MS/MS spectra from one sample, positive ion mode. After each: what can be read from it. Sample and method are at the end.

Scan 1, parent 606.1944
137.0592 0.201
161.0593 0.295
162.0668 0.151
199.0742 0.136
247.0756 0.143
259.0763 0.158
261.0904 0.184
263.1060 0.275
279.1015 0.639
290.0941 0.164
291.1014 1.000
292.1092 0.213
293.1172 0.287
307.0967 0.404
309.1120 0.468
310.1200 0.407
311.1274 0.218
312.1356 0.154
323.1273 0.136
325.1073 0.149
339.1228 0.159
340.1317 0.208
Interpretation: By mass alone: 137.0592 C8H9O2+. Elutes at 9.9 min.

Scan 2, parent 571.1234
241.0493 0.163 C14H9O4+
270.0524 0.144
285.0756 1.000 C16H13O5+
553.1125 0.061 C31H21O10+ (loss of H2O)
Interpretation: Likely formula C31H22O11 ([M+H]+, ion C31H23O11+). Confidence 0.71. Elutes at 9.9 min.

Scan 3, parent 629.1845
137.0592 1.000 C8H9O2+
161.0592 0.238 C10H9O2+
175.0750 0.451 C11H11O2+
184.0486 0.142 C10H9NaO2+•
187.0750 0.257 C12H11O2+
199.0746 0.166 C13H11O2+
247.0756 0.093 C17H11O2+
251.1060 0.279 C17H15O2+
259.0743 0.054 C18H11O2+
263.1056 0.061 C18H15O2+
279.1013 0.401 C18H15O3+
289.0526 0.343 C9H14NaO9+
291.1012 0.206 C19H15O3+
292.1094 0.104 C19H16O3+•
295.1321 0.047 C19H19O3+
311.1276 0.590 C19H19O4+
323.1279 0.152
345.1104 0.148 C22H17O4+
585.3276 0.048
Interpretation: Likely formula C29H34O14 ([M+Na]+, ion C29H34NaO14+). Likely class: 2-arylbenzofuran flavonoids. Confidence 0.89. Elutes at 9.9 min.
Chance of each structure for C29H34O14 [M+Na]+: COc1cc(C2Oc3c(OC)cc(C=CCOC4OC(COC(=O)CC(=O)O)C(O)C(O)C4O)cc3C2CO)ccc1O (in silico), p=14%; other, p=86%

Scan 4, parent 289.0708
135.0440 0.091 C8H7O2+ (loss of C7H6O4)
145.0285 0.139 C9H5O2+ (loss of C6H8O4)
153.0183 1.000 C7H5O4+ (loss of C8H8O2)
153.0548 0.072 C8H9O3+ (loss of C7H4O3)
163.0390 0.731 C9H7O3+ (loss of C6H6O3)
171.0288 0.064 C7H7O5+ (loss of C8H6O)
179.0340 0.052 C9H7O4+ (loss of C6H6O2)
289.0711 0.070 precursor
Interpretation: Likely Eriodictyol, O=C1CC(c2ccc(O)c(O)c2)Oc2cc(O)cc(O)c21 or a close isomer (C15H12O6, [M+H]+). Confidence 0.89. Elutes at 9.9 min.
Chance of each structure for C15H12O6 [M+H]+: Eriodictyol, O=C1CC(c2ccc(O)c(O)c2)Oc2cc(O)cc(O)c21, p=29%; 2',3,4,4',6'-pentahydroxychalcone, O=C(C=Cc1ccc(O)c(O)c1)c1c(O)cc(O)cc1O, p=22%; other, p=49%

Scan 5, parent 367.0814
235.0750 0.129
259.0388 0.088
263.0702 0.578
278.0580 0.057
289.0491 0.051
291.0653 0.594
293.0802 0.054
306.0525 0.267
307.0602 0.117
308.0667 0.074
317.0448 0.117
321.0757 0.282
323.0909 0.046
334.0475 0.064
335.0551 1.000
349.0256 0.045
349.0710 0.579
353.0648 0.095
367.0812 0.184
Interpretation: Likely formula C20H14O7 ([M+H]+, ion C20H15O7+). Elutes at 9.9 min.

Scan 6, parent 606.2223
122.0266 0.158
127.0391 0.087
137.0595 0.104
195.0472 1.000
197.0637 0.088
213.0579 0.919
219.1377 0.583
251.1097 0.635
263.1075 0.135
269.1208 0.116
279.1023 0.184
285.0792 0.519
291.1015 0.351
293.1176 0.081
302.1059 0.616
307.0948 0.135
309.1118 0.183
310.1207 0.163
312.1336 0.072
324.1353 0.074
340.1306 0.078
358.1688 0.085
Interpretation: By mass alone: 137.0595 C8H9O2+. Elutes at 10.0 min.

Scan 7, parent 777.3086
88.8627 0.058
159.0415 0.261 C8H8NaO2+
175.0368 0.168 C8H8NaO3+
356.1245 0.118 C20H20O6+•
384.1529 0.094 C20H25NaO6+•
397.1630 0.378 C23H25O6+
428.1796 0.104 C22H29NaO7+•
580.2285 0.095 C32H36O10+•
581.2378 0.088 C32H37O10+ (loss of C8H13NaO4)
777.3101 1.000 precursor
Interpretation: Likely formula C40H50O14 ([M+Na]+, ion C40H50NaO14+). Confidence 0.81. Elutes at 10.0 min.
Chance of each structure for C40H50O14 [M+Na]+: COc1cc(C(O)C(CO)Oc2ccc(CC(CO)C(CO)Cc3ccc(OC(CO)C(O)c4ccc(O)c(OC)c4)c(OC)c3)cc2OC)ccc1O, p=45%; COc1cc(C(O)C(CO)Oc2c(OC)cc(C(C)C(C)c3cc(OC)c(OC(CO)C(O)c4ccc(O)c(OC)c4)c(OC)c3)cc2OC)ccc1O (in silico), p=3%; other, p=52%

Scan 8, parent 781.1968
153.0182 1.000 C7H5O4+
179.0340 0.096 C9H7O4+
191.0341 0.144 C10H7O4+
219.0296 0.063
341.1036 0.193
449.1265 0.072 C18H25O13+
517.1165 0.089 C21H25O15+
601.1386 0.290 C25H29O17+ (loss of C13H8O)
Interpretation: Tentative composition C38H37O18+. Confidence 0.69. Elutes at 10.0 min.

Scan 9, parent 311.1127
93.0694 0.548 C7H9+
107.0487 0.474 C7H7O+
121.0643 0.872 C8H9O+ (loss of C7H10O6)
125.0592 0.180 C7H9O2+ (loss of C8H10O5)
137.0592 1.000 C8H9O2+ (loss of C7H10O5)
145.0645 0.161 C10H9O+ (loss of C5H10O6)
149.0594 0.436 C9H9O2+ (loss of C6H10O5)
157.0647 0.185 C11H9O+ (loss of C4H10O6)
161.0596 0.149 C10H9O2+ (loss of C5H10O5)
169.0642 0.173 C12H9O+ (loss of C3H10O6)
191.0851 0.294
205.1007 0.140
215.0855 0.178
218.0728 0.168
219.0802 0.573
221.0959 0.125
233.0958 0.346
236.0827 0.155
247.0751 0.194
251.1066 0.555
261.0908 0.250
279.1016 0.147
Interpretation: Tentative composition C15H19O7+. Confidence 0.78. Elutes at 10.0 min.

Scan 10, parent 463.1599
121.0279 0.324 C7H5O2+
181.0491 0.090 C9H9O4+
207.0646 0.090 C11H11O4+
259.0963 0.391 C15H15O4+
283.0595 0.051 C16H11O5+ (loss of C7H16O5)
286.0483 0.068
301.0703 1.000 C16H13O6+ (loss of C7H14O4)
301.1071 0.502
Interpretation: Tentative composition C23H27O10+. Confidence 0.78. Elutes at 10.0 min.
Chance of each structure for C23H26O10 [M+H]+: Cyrtopterin, Cc1c(O)c2c(c(C)c1OC1OC(CO)C(O)C(O)C1O)OC(c1ccc(O)cc1)CC2=O, p=11%; Andrographidin A, COc1cc(OC2OC(CO)C(O)C(O)C2O)c2c(c1OC)OC(c1ccccc1)CC2=O, p=3%; other, p=86%

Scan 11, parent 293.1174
81.0695 0.067 C6H9+
91.0535 0.063 C7H7+
93.0695 0.205 C7H9+
97.0644 0.069 C6H9O+ (loss of C13H8O2)
109.0282 0.100 C6H5O2+ (loss of C13H12O)
121.0644 0.258 C8H9O+ (loss of C11H8O2)
125.0595 0.093 C7H9O2+ (loss of C12H8O)
127.0386 0.126 C6H7O3+ (loss of C13H10)
137.0593 0.360 C8H9O2+ (loss of C11H8O)
149.0600 0.070 C9H9O2+ (loss of C10H8O)
161.0591 0.101 C10H9O2+ (loss of C9H8O)
162.0676 0.058
169.0644 0.219 C12H9O+ (loss of C7H8O2)
178.1224 1.000
190.0779 0.099
203.0858 0.104 C16H11+ (loss of C3H6O3)
205.1011 0.163 C16H13+ (loss of C3H4O3)
215.0856 0.217 C17H11+ (loss of C2H6O3)
218.0729 0.130 C16H10O+•
232.0885 0.063
233.0964 0.353 C17H13O+ (loss of C2H4O2)
261.0913 0.358
Interpretation: Tentative composition C19H17O3+. Confidence 0.59. Elutes at 10.1 min.

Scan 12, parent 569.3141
109.1008 0.063 C8H13+
135.1168 0.079 C10H15+
175.1475 0.064 C13H19+
189.1635 0.207 C14H21+
199.1477 0.157 C15H19+
203.1431 0.307 C14H19O+
207.1741 0.292 C14H23O+
258.7268 0.060
351.1653 0.077
398.7949 0.053
407.3278 0.066
425.2767 0.053
425.3418 1.000
443.3581 0.061
471.3459 0.182 C30H47O4+ (loss of H2O4S)
Interpretation: Likely formula C30H48O8S ([M+H]+, ion C30H49O8S+). Confidence 0.85. Elutes at 10.1 min.

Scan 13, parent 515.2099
127.0391 0.051 C6H7O3+
145.0275 0.071 C9H5O2+
177.0542 0.308 C10H9O3+
231.1711 0.055 C14H24NaO+
237.1434 0.061
389.1048 0.065 C14H22NaO11+ (loss of C8H14O)
399.1986 0.190 C18H32NaO8+ (loss of C4H4O4)
429.2093 0.113 C19H34NaO9+ (loss of C3H2O3)
441.2101 1.000 C22H33O9+ (loss of H3NaO3)
471.2202 0.667
485.1995 0.630
515.2094 0.264 precursor
Interpretation: Tentative composition C22H36NaO12+. Confidence 0.51. Elutes at 10.1 min.

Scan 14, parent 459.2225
95.0854 0.130 C7H11+
107.0854 0.083 C8H11+
109.1010 0.616 C8H13+
119.0853 0.254 C9H11+
121.1010 0.092 C9H13+
123.0803 0.092 C8H11O+
123.1166 0.059 C9H15+
127.0388 0.042 C6H7O3+
133.1010 0.185 C10H13+
135.1167 1.000 C10H15+
137.0959 0.159 C9H13O+
149.1323 0.087 C11H17+
151.1117 0.086 C10H15O+
151.1480 0.156 C11H19+
153.1273 0.047 C10H17O+
165.1637 0.051 C12H21+
175.1481 0.641 C13H19+
193.1586 0.682 C13H21O+
211.1692 0.162 C13H23O2+
Interpretation: Tentatively CC1=CC(=O)CC(C)(C)C1CCC(C)OC1OC(COC(=O)CC(=O)O)C(O)C(O)C1O or a related isomer (C22H34O10, [M+H]+). Confidence 0.69. Elutes at 10.1 min.
Chance of each structure for C22H34O10 [M+H]+: CC1=CC(=O)CC(C)(C)C1CCC(C)OC1OC(COC(=O)CC(=O)O)C(O)C(O)C1O, p=69%; other, p=31%

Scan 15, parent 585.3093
109.1009 0.057 C8H13+
121.1009 0.048 C9H13+
133.1006 0.051 C10H13+
147.1161 0.096 C11H15+
159.1168 0.048 C12H15+
173.1322 0.060 C13H17+
175.1476 0.129 C13H19+
187.1474 0.121 C14H19+
199.1475 0.151 C15H19+
201.1636 0.068 C15H21+
203.1425 0.344 C14H19O+
205.1582 0.215 C14H21O+
213.1636 0.059 C16H21+
223.1693 0.048 C14H23O2+
255.0648 0.279 C15H11O4+
283.0593 0.054 C16H11O5+
284.0678 0.450 C16H12O5+•
285.0754 1.000 C16H13O5+
415.0810 0.099
441.3364 0.789
487.3419 0.226
567.1287 0.400
Interpretation: Tentative composition C30H49O9S+. Confidence 0.54. Elutes at 10.2 min.

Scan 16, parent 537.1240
85.0279 0.064 C4H5O2+
109.0278 0.056 C6H5O2+
127.0385 0.111 C6H7O3+
153.0178 0.295 C7H5O4+
159.0283 0.089 C6H7O5+
163.0385 0.166 C9H7O3+
195.0284 0.172 C9H7O5+
219.0280 0.056 C11H7O5+
261.0394 0.121 C13H9O6+
289.0706 1.000 C15H13O6+
313.0711 0.053
Interpretation: Tentatively O=C(O)CC(=O)OCC1OC(Oc2cc(O)c3c(c2)OC(c2ccc(O)c(O)c2)CC3=O)C(O)C(O)C1O or a related isomer (C24H24O14, [M+H]+). Confidence 0.53. Elutes at 10.2 min.
Chance of each structure for C24H24O14 [M+H]+: O=C(O)CC(=O)OCC1OC(Oc2cc(O)c3c(c2)OC(c2ccc(O)c(O)c2)CC3=O)C(O)C(O)C1O, p=38%; O=C(O)CC(=O)OCC1OC(Oc2cc(O)cc3c2C(=O)CC(c2ccc(O)c(O)c2)O3)C(O)C(O)C1O (in silico), p=6%; other, p=56%

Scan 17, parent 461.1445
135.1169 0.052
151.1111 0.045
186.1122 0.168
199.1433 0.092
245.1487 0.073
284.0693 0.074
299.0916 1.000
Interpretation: Likely formula C23H24O10 ([M+H]+, ion C23H25O10+). Elutes at 10.2 min.

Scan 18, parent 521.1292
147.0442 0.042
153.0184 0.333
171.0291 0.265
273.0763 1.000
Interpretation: Composition C24H25O13+; not identified further. Elutes at 10.2 min.

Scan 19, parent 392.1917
93.0695 0.171 C7H9+
99.0436 0.060 C5H7O2+
107.0850 0.116 C8H11+
109.0643 0.117 C7H9O+
119.0850 0.064 C9H11+
121.0643 0.300 C8H9O+
127.0749 0.098 C7H11O2+
135.0800 0.116 C9H11O+
139.0748 0.078 C8H11O2+
147.1165 0.372 C11H15+
157.1009 0.143 C12H13+
161.1323 0.087 C12H17+
165.1270 0.141 C11H17O+
171.1165 0.221 C13H15+
173.0959 0.071 C12H13O+
175.1114 0.268 C12H15O+
189.1271 0.407 C13H17O+
193.1221 0.257 C12H17O2+ (loss of C5H13NO7)
199.1114 0.383 C14H15O+ (loss of C3H15NO8)
207.1378 0.210 C13H19O2+ (loss of C4H11NO7)
217.1221 1.000 C14H17O2+ (loss of C3H13NO7)
235.1327 0.433 C14H19O3+ (loss of C3H11NO6)
Interpretation: Likely CC(CC=CCC(C)C(CC(=O)O)OC(=O)CC(=O)O)C(O)CC(=O)O or a close isomer (C17H26O9, [M+NH4]+). Confidence 0.73. Elutes at 10.2 min.
Chance of each structure for C17H26O9 [M+NH4]+: CC(CC=CCC(C)C(CC(=O)O)OC(=O)CC(=O)O)C(O)CC(=O)O, p=73%; other, p=27%

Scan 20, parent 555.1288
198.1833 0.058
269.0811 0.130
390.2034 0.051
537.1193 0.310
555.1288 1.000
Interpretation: Composition C31H23O10+; not identified further. This scan alone may not settle the call. Elutes at 10.3 min.

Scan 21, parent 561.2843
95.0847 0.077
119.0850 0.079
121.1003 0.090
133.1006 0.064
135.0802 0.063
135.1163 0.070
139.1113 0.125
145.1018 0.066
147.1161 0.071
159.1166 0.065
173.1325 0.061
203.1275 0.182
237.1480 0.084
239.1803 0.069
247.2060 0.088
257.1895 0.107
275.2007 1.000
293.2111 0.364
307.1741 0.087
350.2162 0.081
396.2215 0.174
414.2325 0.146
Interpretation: By mass alone: 159.1166 C12H15+, 147.1161 C11H15+, 139.1113 C9H15O+, 135.1163 C10H15+, 135.0802 C9H11O+, 133.1006 C10H13+, 121.1003 C9H13+, 119.0850 C9H11+. Elutes at 10.3 min.

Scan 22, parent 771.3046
249.1457 0.135 C13H22NaO3+
293.1354 0.411 C14H22NaO5+
311.1453 0.078 C14H24NaO6+
353.1568 0.198 C16H26NaO7+
397.1469 1.000 C19H25O9+
Interpretation: Tentative composition C34H52NaO18+. Confidence 0.77. Elutes at 10.3 min.

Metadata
Organism or sample type: Sorghum bicolor
MS platform: Orbitrap Fusion
Method: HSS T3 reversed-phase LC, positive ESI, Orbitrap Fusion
Material: root
Strain: accession PI29
Study: Sorghum Root Metabolomics
